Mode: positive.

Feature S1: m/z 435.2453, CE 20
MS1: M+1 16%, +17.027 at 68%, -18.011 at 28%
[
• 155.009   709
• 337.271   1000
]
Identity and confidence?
A weak lead: LPA 18:2, C21H39O7P, [M+H]+. A better scan would help confirm this. (p = 0.64). Observed at 8.3 min.
Peak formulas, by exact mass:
  m/z 337.271 C21H37O3+ (loss of H3PO4)
  m/z 155.009 C3H8O5P+

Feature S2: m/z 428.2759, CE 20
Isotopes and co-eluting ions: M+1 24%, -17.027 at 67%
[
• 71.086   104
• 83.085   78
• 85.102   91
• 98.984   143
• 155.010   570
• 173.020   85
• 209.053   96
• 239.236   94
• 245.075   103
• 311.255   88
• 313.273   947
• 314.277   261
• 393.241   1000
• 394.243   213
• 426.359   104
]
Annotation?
Probably LPA 16:0, C19H39O7P, as [M+NH4]+. (p = 0.75). Observed at 8.3 min.
Peak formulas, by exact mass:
  m/z 393.241 C19H38O6P+ (loss of H2O + NH3)
  m/z 245.075 C7H18O7P+
  m/z 239.236 C16H31O+
  m/z 173.020 C3H10O6P+
  m/z 155.010 C3H8O5P+
  m/z 98.984 H4O4P+
  m/z 85.102 C6H13+
  m/z 83.085 C6H11+
  m/z 71.086 C5H11+

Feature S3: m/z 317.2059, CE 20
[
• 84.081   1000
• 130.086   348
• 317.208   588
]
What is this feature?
C15H29N2O5+; most likely C15H28N2O5 as [M+H]+. No structure assigned. Likely class: Carboxylic acids and derivatives. (p = 0.72). Observed at 8.3 min.
Peak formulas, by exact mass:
  m/z 317.208 C15H29N2O5+ precursor
  m/z 130.086 C6H12NO2+
  m/z 84.081 C5H10N+
Candidates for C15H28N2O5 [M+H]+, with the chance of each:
  9-[[(5S)-5-amino-5-carboxypentyl]amino]-9-oxononanoic acid, NC(CCCCNC(=O)CCCCCCCC(=O)O)C(=O)O, p=10%
  9-[[(1S)-5-amino-1-carboxypentyl]amino]-9-oxononanoic acid, NCCCCC(NC(=O)CCCCCCCC(=O)O)C(=O)O (in silico), p=3%
  none of these, p=87%

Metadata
Sample origin: Homo sapiens
MS platform: Bruker Impact II QqTOF
This injection: material: serum; clinical group: decompensated NAFLD-related cirrhosis; method: HILIC; SeQuant ZIC-pHILIC Column; Bruker Impact II QqTOF; chromatography: HILIC; SeQuant ZIC-pHILIC Column
Title: Cirrhosis-related metabolomics study
Accession: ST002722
